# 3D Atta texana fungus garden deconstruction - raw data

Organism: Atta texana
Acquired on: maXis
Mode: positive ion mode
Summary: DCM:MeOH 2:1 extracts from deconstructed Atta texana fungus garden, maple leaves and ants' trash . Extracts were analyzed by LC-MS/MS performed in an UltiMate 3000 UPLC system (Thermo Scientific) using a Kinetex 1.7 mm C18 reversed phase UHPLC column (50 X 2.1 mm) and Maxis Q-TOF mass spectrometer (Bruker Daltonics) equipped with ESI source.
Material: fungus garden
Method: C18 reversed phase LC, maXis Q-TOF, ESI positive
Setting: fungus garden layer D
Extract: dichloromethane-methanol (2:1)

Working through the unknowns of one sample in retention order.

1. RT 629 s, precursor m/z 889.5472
m/z: 533.2584 rel: 253 label: C35H35NO4+•; m/z: 551.2285 rel: 261 label: C32H31N4O5+; m/z: 592.2668 rel: 352 label: C37H38NO6+; m/z: 593.2761 rel: 999 label: C35H37N4O5+; m/z: 594.2723 rel: 430 label: C36H38N2O6+•; m/z: 609.2753 rel: 263; m/z: 610.2426 rel: 156 label: C34H34N4O7+•; m/z: 611.2498 rel: 614 label: C34H35N4O7+; m/z: 612.2526 rel: 165; m/z: 871.5422 rel: 91; m/z: 872.5388 rel: 92; m/z: 886.5689 rel: 82; m/z: 887.5670 rel: 387; m/z: 889.5457 rel: 670 label: C54H73N4O7+ precursor
ID: Best ion formula, uncertain: C54H73N4O7+. This spectrum alone may not be enough to confirm it. Confidence 0.52.

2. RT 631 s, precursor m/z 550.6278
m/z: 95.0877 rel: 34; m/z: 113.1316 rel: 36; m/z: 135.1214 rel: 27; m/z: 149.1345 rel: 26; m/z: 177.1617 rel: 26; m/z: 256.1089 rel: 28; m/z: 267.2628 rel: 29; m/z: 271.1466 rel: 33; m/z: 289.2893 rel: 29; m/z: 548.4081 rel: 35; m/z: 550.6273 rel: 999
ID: Best ion formula, uncertain: C38H80N+.

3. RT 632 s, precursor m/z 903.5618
m/z: 460.2238 rel: 128 label: C27H30N3O4+; m/z: 492.2502 rel: 210; m/z: 519.2403 rel: 205 label: C32H31N4O3+; m/z: 520.2458 rel: 445; m/z: 521.2480 rel: 190; m/z: 591.2604 rel: 281 label: C35H35N4O5+; m/z: 593.2723 rel: 187 label: C35H37N4O5+; m/z: 606.2856 rel: 464 label: C38H40NO6+; m/z: 607.2864 rel: 166; m/z: 609.2708 rel: 131 label: C35H37N4O6+; m/z: 885.5565 rel: 424; m/z: 886.5590 rel: 232 label: C55H74N4O6+•; m/z: 901.5475 rel: 390; m/z: 903.5653 rel: 999 label: C55H75N4O7+ precursor
ID: Ion C55H75N4O7+, likely [M+H]+ of C55H74N4O7; structure open. Confidence 0.82.

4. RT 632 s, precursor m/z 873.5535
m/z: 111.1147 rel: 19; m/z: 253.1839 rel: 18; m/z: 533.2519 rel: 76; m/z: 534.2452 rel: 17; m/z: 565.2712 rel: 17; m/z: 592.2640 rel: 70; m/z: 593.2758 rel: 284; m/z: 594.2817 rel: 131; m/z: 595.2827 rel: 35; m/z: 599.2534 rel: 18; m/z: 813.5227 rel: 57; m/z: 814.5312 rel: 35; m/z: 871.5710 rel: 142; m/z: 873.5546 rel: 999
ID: Likely siloxane background ion. This scan alone may not settle the call. Confidence 0.93.

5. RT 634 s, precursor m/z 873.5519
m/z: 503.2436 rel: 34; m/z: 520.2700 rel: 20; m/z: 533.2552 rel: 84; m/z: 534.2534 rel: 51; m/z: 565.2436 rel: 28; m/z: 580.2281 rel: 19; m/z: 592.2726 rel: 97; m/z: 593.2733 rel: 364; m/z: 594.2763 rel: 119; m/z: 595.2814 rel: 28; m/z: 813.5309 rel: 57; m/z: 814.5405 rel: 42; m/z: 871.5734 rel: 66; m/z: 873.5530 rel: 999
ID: Likely siloxane background ion. This scan alone may not settle the call. Confidence 0.93.

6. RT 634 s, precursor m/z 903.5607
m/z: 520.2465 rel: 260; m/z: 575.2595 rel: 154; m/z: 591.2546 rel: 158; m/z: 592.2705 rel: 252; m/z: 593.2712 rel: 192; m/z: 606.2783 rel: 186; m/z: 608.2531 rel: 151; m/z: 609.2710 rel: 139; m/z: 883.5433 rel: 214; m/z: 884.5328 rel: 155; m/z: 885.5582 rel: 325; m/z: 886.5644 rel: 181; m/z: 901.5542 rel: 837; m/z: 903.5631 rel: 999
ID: Best ion formula, uncertain: C55H75N4O7+. This scan alone may not settle the call.

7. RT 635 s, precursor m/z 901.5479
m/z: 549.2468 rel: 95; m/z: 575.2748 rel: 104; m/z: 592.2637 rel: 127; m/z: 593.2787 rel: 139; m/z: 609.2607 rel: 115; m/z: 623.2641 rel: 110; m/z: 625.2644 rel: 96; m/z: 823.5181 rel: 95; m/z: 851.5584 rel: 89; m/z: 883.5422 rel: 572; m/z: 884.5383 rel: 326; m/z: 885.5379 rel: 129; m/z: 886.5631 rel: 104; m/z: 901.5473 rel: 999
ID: Best ion formula, uncertain: C55H73N4O7+. This scan alone may not settle the call.

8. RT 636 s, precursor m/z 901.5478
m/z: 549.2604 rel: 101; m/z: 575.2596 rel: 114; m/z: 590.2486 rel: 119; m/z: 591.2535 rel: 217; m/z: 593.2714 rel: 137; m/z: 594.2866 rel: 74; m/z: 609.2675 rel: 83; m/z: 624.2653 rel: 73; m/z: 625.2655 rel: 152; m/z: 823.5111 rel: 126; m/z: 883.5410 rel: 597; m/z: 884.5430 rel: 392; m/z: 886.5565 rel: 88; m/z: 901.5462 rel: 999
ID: Best ion formula, uncertain: C55H73N4O7+. This scan alone may not settle the call.

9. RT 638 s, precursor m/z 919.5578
m/z: 476.2583 rel: 61 label: C33H34NO2+; m/z: 503.2457 rel: 54; m/z: 531.2364 rel: 124; m/z: 559.2350 rel: 50; m/z: 560.2413 rel: 62; m/z: 591.2601 rel: 999 label: C35H35N4O5+; m/z: 592.2620 rel: 381; m/z: 593.2638 rel: 92; m/z: 607.2499 rel: 46; m/z: 659.2886 rel: 169 label: C41H41NO7+•; m/z: 660.2895 rel: 60; m/z: 677.2975 rel: 290 label: C39H41N4O7+; m/z: 678.3007 rel: 144; m/z: 919.5536 rel: 170
ID: Best ion formula, uncertain: C55H75N4O8+. This ion alone may not settle the call. Confidence 0.60.

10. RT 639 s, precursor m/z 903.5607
m/z: 460.2225 rel: 134 label: C27H30N3O4+; m/z: 492.2473 rel: 117 label: C28H34N3O5+; m/z: 519.2388 rel: 146; m/z: 520.2457 rel: 540; m/z: 521.2501 rel: 151; m/z: 548.2767 rel: 114; m/z: 575.2643 rel: 111 label: C35H35N4O4+; m/z: 606.2814 rel: 390 label: C38H40NO6+; m/z: 607.2882 rel: 148 label: C36H39N4O5+; m/z: 885.5511 rel: 261 label: C55H73N4O6+; m/z: 886.5582 rel: 286 label: C55H74N4O6+•; m/z: 887.5535 rel: 124; m/z: 901.5475 rel: 102; m/z: 903.5612 rel: 999 label: C55H75N4O7+ precursor
ID: Ion C55H75N4O7+, likely [M+H]+ of C55H74N4O7; structure open. This scan alone may not settle the call. Confidence 0.76.

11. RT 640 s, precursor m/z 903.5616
m/z: 460.2274 rel: 212 label: C32H30NO2+; m/z: 492.2509 rel: 263; m/z: 519.2393 rel: 302; m/z: 520.2474 rel: 939 label: C34H34NO4+; m/z: 521.2496 rel: 313; m/z: 548.2795 rel: 183 label: C36H38NO4+; m/z: 593.2753 rel: 180 label: C35H37N4O5+; m/z: 606.2853 rel: 693 label: C38H40NO6+; m/z: 607.2872 rel: 321; m/z: 635.2878 rel: 152 label: C37H39N4O6+; m/z: 885.5555 rel: 232 label: C55H73N4O6+; m/z: 886.5571 rel: 320 label: C55H74N4O6+•; m/z: 887.5656 rel: 143; m/z: 903.5643 rel: 999 label: C55H75N4O7+ precursor
ID: Ion C55H75N4O7+, likely [M+H]+ of C55H74N4O7; structure open. This scan alone may not settle the call. Confidence 0.77.

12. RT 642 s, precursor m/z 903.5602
m/z: 460.2260 rel: 225 label: C32H30NO2+; m/z: 492.2524 rel: 283 label: C33H34NO3+; m/z: 519.2397 rel: 309; m/z: 520.2460 rel: 999; m/z: 521.2499 rel: 318; m/z: 548.2784 rel: 193 label: C36H38NO4+; m/z: 575.2675 rel: 138 label: C35H35N4O4+; m/z: 593.2761 rel: 137 label: C35H37N4O5+; m/z: 606.2818 rel: 913 label: C38H40NO6+; m/z: 607.2866 rel: 314; m/z: 635.2859 rel: 160 label: C37H39N4O6+; m/z: 885.5505 rel: 184 label: C55H73N4O6+; m/z: 886.5598 rel: 234 label: C55H74N4O6+•; m/z: 903.5612 rel: 943 label: C55H75N4O7+ precursor
ID: Ion C55H75N4O7+, likely [M+H]+ of C55H74N4O7; structure open. This scan alone may not settle the call. Confidence 0.76.

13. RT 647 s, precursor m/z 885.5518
m/z: 533.2448 rel: 21 label: C34H33N2O4+; m/z: 534.2603 rel: 10 label: C30H36N3O6+; m/z: 591.2578 rel: 9 label: C35H35N4O5+; m/z: 592.2701 rel: 80 label: C37H38NO6+; m/z: 593.2722 rel: 96 label: C35H37N4O5+; m/z: 594.2775 rel: 25; m/z: 595.2804 rel: 14 label: C36H39N2O6+; m/z: 607.2574 rel: 17 label: C35H35N4O6+; m/z: 609.2726 rel: 17 label: C35H37N4O6+; m/z: 610.2833 rel: 10 label: C40H38N2O4+•; m/z: 825.5312 rel: 62 label: C53H69N4O4+; m/z: 826.5349 rel: 54 label: C53H70N4O4+•; m/z: 854.5468 rel: 10; m/z: 885.5514 rel: 999 label: C55H73N4O6+ precursor
ID: Best ion formula, uncertain: C55H73N4O6+. This scan alone may not settle the call. Confidence 0.83.

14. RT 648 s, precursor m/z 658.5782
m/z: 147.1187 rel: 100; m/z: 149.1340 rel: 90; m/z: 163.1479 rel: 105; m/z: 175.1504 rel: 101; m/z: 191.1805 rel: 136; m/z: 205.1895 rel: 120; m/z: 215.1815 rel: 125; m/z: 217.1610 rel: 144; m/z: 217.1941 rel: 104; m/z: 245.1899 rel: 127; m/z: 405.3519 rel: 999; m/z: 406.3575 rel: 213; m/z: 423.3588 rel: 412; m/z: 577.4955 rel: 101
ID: Best ion formula, uncertain: C42H76NO4+. This scan alone may not settle the call. Much of the strong signal is not assigned to this ion.

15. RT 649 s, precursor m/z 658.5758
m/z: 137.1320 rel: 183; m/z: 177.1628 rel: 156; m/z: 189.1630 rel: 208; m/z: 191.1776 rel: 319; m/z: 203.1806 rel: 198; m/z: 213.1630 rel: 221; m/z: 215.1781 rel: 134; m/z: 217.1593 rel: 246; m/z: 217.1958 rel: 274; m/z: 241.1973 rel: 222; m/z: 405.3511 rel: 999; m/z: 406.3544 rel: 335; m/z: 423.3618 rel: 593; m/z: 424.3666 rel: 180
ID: Ion formula C42H76NO4+; adduct and structure open.

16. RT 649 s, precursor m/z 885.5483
m/z: 153.0873 rel: 44 label: C4H13N2O4+; m/z: 533.2487 rel: 119; m/z: 533.2817 rel: 62; m/z: 549.2252 rel: 59 label: C35H33O6+; m/z: 591.2709 rel: 73 label: C38H39O6+; m/z: 592.2657 rel: 82 label: C37H38NO6+; m/z: 593.2775 rel: 294 label: C35H37N4O5+; m/z: 594.2781 rel: 93; m/z: 607.2609 rel: 44; m/z: 608.2689 rel: 120; m/z: 609.2708 rel: 195 label: C35H37N4O6+; m/z: 610.2591 rel: 52; m/z: 825.5269 rel: 91 label: C53H69N4O4+; m/z: 885.5540 rel: 999 label: C55H73N4O6+ precursor
ID: Best ion formula, uncertain: C55H73N4O6+. This scan alone may not settle the call. Confidence 0.73.
Chance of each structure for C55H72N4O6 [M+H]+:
  Pheophytin-b, C=Cc1c(C)c2cc3nc(c4c5[nH]c(cc6nc(cc1[nH]2)C(C=O)=C6CC)c(C)c5C(=O)C4C(=O)OC)C(CCC(=O)OCC=C(C)CCCC(C)CCCC(C)CCCC(C)C)C3C, p=0.10
  C=CC1=C(CO)c2cc3[nH]c(cc4nc(c5c6[nH]c(cc1n2)c(C)c6C(O)=C5C(=O)OC)C(CCC(=O)OCC=C(C)CCCC(C)CCCC(C)CCCC(C)C)C4C)c(C)c3C=C, p=0.04
  CCC1c2cc3[nH]c4c(c3C)C(=O)C(C(=O)OC)=c4c3nc(cc4[nH]c(cc(n2)C1C)c(=C(C)O)c4C)C(C)C3CCC(=O)OCC=C(C)CCCC(C)CCC=C(C)CCC=C(C)C, p=0.04
  C=CC1=C(C)c2cc3[nH]c(c4c5nc(cc6[nH]c(cc1n2)c(C=O)c6CC)C(C)=C5C(=O)C4C(=O)OC)C(CCC(=O)OCC=C(C)CCCC(C)CCCC(C)CCCC(C)C)C3C, p=0.03
  something else, p=0.79

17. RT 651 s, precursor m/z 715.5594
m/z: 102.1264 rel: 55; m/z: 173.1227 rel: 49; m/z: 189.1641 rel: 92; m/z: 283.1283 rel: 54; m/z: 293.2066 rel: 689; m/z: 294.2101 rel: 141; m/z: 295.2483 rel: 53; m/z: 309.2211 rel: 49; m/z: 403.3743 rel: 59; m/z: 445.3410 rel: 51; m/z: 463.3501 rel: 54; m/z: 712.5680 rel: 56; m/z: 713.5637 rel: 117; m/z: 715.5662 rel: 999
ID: Best ion formula, uncertain: C46H76NaO4+. This scan alone may not settle the call.

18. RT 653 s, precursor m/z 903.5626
m/z: 520.2462 rel: 94; m/z: 531.2369 rel: 188; m/z: 559.2344 rel: 150 label: C34H31N4O4+; m/z: 560.2390 rel: 57; m/z: 591.2602 rel: 999 label: C35H35N4O5+; m/z: 592.2621 rel: 503; m/z: 593.2710 rel: 111; m/z: 606.2872 rel: 57 label: C38H40NO6+; m/z: 607.2578 rel: 107 label: C35H35N4O6+; m/z: 823.5259 rel: 57 label: C51H71N2O7+; m/z: 883.5339 rel: 91; m/z: 884.5392 rel: 117 label: C55H72N4O6+•; m/z: 901.5493 rel: 491; m/z: 903.5633 rel: 258 label: C55H75N4O7+ precursor
ID: Ion C55H75N4O7+, likely [M+H]+ of C55H74N4O7; structure open. This scan alone may not settle the call. Confidence 0.77.

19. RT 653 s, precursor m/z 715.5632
m/z: 151.1094 rel: 88 label: C8H16NaO+; m/z: 185.1388 rel: 71; m/z: 202.1650 rel: 59; m/z: 293.2086 rel: 652 label: C16H30NaO3+; m/z: 294.2125 rel: 89; m/z: 304.1949 rel: 67; m/z: 346.2747 rel: 55; m/z: 407.3560 rel: 55; m/z: 423.3557 rel: 82; m/z: 423.3912 rel: 54; m/z: 445.3407 rel: 110; m/z: 475.3091 rel: 69; m/z: 713.6183 rel: 68; m/z: 715.5637 rel: 999 label: C46H76NaO4+ precursor
ID: Best ion formula, uncertain: C46H76NaO4+. This scan alone may not settle the call. Confidence 0.72.

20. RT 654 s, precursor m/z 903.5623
m/z: 520.2453 rel: 243; m/z: 531.2418 rel: 250 label: C35H33NO4+•; m/z: 532.2374 rel: 97; m/z: 547.2533 rel: 99 label: C30H35N4O6+; m/z: 559.2334 rel: 158 label: C34H31N4O4+; m/z: 591.2595 rel: 999 label: C35H35N4O5+; m/z: 592.2612 rel: 356; m/z: 593.2661 rel: 153; m/z: 606.2823 rel: 487 label: C38H40NO6+; m/z: 607.2881 rel: 221; m/z: 883.5457 rel: 112; m/z: 886.5564 rel: 115 label: C55H74N4O6+•; m/z: 901.5452 rel: 363; m/z: 903.5646 rel: 410 label: C55H75N4O7+ precursor
ID: Ion C55H75N4O7+, likely [M+H]+ of C55H74N4O7; structure open. This scan alone may not settle the call. Confidence 0.77.

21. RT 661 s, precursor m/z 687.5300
m/z: 161.0945 rel: 81 label: C9H14NaO+; m/z: 189.0884 rel: 58 label: C10H14NaO2+; m/z: 233.1514 rel: 81 label: C13H22NaO2+; m/z: 268.2614 rel: 70; m/z: 279.1573 rel: 56 label: C14H24NaO4+; m/z: 299.2063 rel: 55; m/z: 459.3214 rel: 999 label: C30H44NaO2+; m/z: 460.3304 rel: 290 label: C30H45NaO2+•; m/z: 461.3251 rel: 65; m/z: 469.3213 rel: 55; m/z: 501.3352 rel: 80 label: C32H46NaO3+; m/z: 523.9830 rel: 65; m/z: 667.4210 rel: 53; m/z: 687.5337 rel: 845 label: C44H72NaO4+ precursor
ID: Best ion formula, uncertain: C44H72NaO4+. This ion alone may not settle the call. Confidence 0.82.

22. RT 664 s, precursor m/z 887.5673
m/z: 459.2221 rel: 74 label: C23H31N4O6+; m/z: 473.2339 rel: 95; m/z: 487.2509 rel: 48; m/z: 515.2446 rel: 393; m/z: 516.2496 rel: 161; m/z: 547.2704 rel: 126 label: C34H35N4O3+; m/z: 575.2656 rel: 999 label: C35H35N4O4+; m/z: 576.2684 rel: 462; m/z: 577.2696 rel: 67; m/z: 593.2706 rel: 59; m/z: 594.2863 rel: 43 label: C37H40NO6+; m/z: 869.5604 rel: 80 label: C55H73N4O5+; m/z: 885.5518 rel: 215; m/z: 887.5639 rel: 183 label: C55H75N4O6+ precursor
ID: Best ion formula, uncertain: C55H75N4O6+. Class: Tetrapyrroles and derivatives. This scan alone may not settle the call. Confidence 0.80.

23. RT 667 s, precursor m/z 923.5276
m/z: 551.2048 rel: 223; m/z: 552.2134 rel: 63; m/z: 569.2202 rel: 89 label: C35H29N4O4+; m/z: 570.2213 rel: 65; m/z: 595.1931 rel: 109 label: C34H28N4NaO5+; m/z: 601.2389 rel: 138 label: C34H34N4NaO5+; m/z: 627.2212 rel: 194 label: C35H32N4NaO6+; m/z: 628.2175 rel: 81; m/z: 629.2278 rel: 52; m/z: 642.2735 rel: 46; m/z: 645.2315 rel: 999; m/z: 646.2364 rel: 250; m/z: 647.2336 rel: 102; m/z: 923.5315 rel: 159 label: C55H72N4NaO7+ precursor
ID: Best ion formula, uncertain: C55H72N4NaO7+. This ion alone may not settle the call. Confidence 0.64.

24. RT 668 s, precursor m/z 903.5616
m/z: 545.2201 rel: 81 label: C33H29N4O4+; m/z: 546.2167 rel: 107 label: C34H30N2O5+•; m/z: 547.2297 rel: 96; m/z: 573.2159 rel: 146 label: C36H31NO6+•; m/z: 591.2599 rel: 156 label: C35H35N4O5+; m/z: 605.2412 rel: 999 label: C35H33N4O6+; m/z: 606.2483 rel: 433 label: C37H36NO7+; m/z: 607.2523 rel: 197; m/z: 608.2536 rel: 156 label: C36H36N2O7+•; m/z: 609.2609 rel: 130 label: C36H37N2O7+; m/z: 623.2476 rel: 352 label: C35H35N4O7+; m/z: 624.2476 rel: 212; m/z: 885.5439 rel: 132; m/z: 903.5660 rel: 943 label: C55H75N4O7+ precursor
ID: Best ion formula, uncertain: C55H75N4O7+. Confidence 0.51.
Chance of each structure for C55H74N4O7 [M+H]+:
  C=Cc1c(C)c2cc3nc(c4c5[nH]c(cc6nc(cc1[nH]2)C(C=O)=C6CC)c(C)c5C(=O)C4(O)C(=O)OC)C(CCC(=O)OCCC(C)CCCC(C)CCCC(C)CCCC(C)C)C3C (in silico), p=0.10
  something else, p=0.90

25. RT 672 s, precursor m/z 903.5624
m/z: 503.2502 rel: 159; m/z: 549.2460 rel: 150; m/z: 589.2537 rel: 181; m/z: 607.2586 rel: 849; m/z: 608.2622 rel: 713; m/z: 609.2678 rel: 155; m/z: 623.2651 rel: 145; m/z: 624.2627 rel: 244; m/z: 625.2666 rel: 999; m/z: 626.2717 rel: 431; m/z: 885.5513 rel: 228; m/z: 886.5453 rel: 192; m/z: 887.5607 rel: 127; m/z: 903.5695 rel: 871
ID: Losses from the precursor: H2O to 885.5513.

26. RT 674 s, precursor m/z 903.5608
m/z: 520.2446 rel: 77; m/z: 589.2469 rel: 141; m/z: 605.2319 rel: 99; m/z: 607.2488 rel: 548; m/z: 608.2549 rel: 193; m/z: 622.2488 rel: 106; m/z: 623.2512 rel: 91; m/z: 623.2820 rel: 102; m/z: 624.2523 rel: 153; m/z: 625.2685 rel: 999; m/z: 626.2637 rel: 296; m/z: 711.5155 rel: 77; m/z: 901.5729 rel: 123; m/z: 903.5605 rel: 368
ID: Best ion formula, uncertain: C55H75N4O7+.

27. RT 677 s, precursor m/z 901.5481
m/z: 535.2430 rel: 65 label: C30H35N2O7+; m/z: 536.2388 rel: 63 label: C29H34N3O7+; m/z: 545.2104 rel: 67; m/z: 546.2132 rel: 49; m/z: 563.2222 rel: 101; m/z: 596.2587 rel: 84; m/z: 605.2384 rel: 478 label: C35H33N4O6+; m/z: 606.2375 rel: 155 label: C36H34N2O7+•; m/z: 607.2615 rel: 54; m/z: 622.2356 rel: 62; m/z: 623.2505 rel: 999 label: C35H35N4O7+; m/z: 624.2503 rel: 331; m/z: 625.2604 rel: 275; m/z: 901.5477 rel: 81 label: C55H73N4O7+ precursor
ID: Tentatively C=CC1=C(C)C2=NC1=CC1=NC(=C(CC)C1=CO)C=c1[nH]c3c(c1C)C(=O)C(O)(C(=O)OC)C=3C1=NC(=C2)C(C)C1CCC(=O)OCC=C(C)CCCC(C)CCCC(C)CCCC(C)C or a related isomer (C55H72N4O7, [M+H]+). Confidence 0.56.
Chance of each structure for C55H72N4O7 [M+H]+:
  C=CC1=C(C)C2=NC1=CC1=NC(=C(CC)C1=CO)C=c1[nH]c3c(c1C)C(=O)C(O)(C(=O)OC)C=3C1=NC(=C2)C(C)C1CCC(=O)OCC=C(C)CCCC(C)CCCC(C)CCCC(C)C, p=0.56
  something else, p=0.44

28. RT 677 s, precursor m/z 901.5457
m/z: 519.2383 rel: 54; m/z: 545.2161 rel: 131 label: C33H29N4O4+; m/z: 562.2207 rel: 86 label: C35H32NO6+; m/z: 563.2219 rel: 101; m/z: 565.2482 rel: 69; m/z: 595.2632 rel: 75; m/z: 605.2419 rel: 448 label: C35H33N4O6+; m/z: 606.2390 rel: 172; m/z: 607.2483 rel: 60; m/z: 622.2404 rel: 79; m/z: 623.2494 rel: 999 label: C35H35N4O7+; m/z: 624.2520 rel: 354; m/z: 625.2494 rel: 110; m/z: 901.5378 rel: 76 label: C55H73N4O7+ precursor
ID: Tentatively C=CC1=C(C)C2=NC1=CC1=NC(=C(CC)C1=CO)C=c1[nH]c3c(c1C)C(=O)C(O)(C(=O)OC)C=3C1=NC(=C2)C(C)C1CCC(=O)OCC=C(C)CCCC(C)CCCC(C)CCCC(C)C or a related isomer (C55H72N4O7, [M+H]+). Confidence 0.57.
Chance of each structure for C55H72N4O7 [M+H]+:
  C=CC1=C(C)C2=NC1=CC1=NC(=C(CC)C1=CO)C=c1[nH]c3c(c1C)C(=O)C(O)(C(=O)OC)C=3C1=NC(=C2)C(C)C1CCC(=O)OCC=C(C)CCCC(C)CCCC(C)CCCC(C)C, p=0.57
  something else, p=0.43

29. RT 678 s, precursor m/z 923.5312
m/z: 215.1533 rel: 35; m/z: 552.1993 rel: 35; m/z: 569.2188 rel: 50 label: C35H29N4O4+; m/z: 586.2191 rel: 36; m/z: 588.2509 rel: 46; m/z: 595.1924 rel: 61 label: C34H28N4NaO5+; m/z: 596.1951 rel: 50; m/z: 601.2355 rel: 45 label: C37H33N2O6+; m/z: 613.2141 rel: 90; m/z: 629.2379 rel: 56; m/z: 645.2313 rel: 999; m/z: 646.2308 rel: 439; m/z: 647.2444 rel: 86 label: C35H36N4NaO7+; m/z: 923.5273 rel: 320 label: C55H72N4NaO7+ precursor
ID: Ion C55H72N4NaO7+, likely [M+Na]+ of C55H72N4O7; structure open. This scan alone may not settle the call. Confidence 0.73.
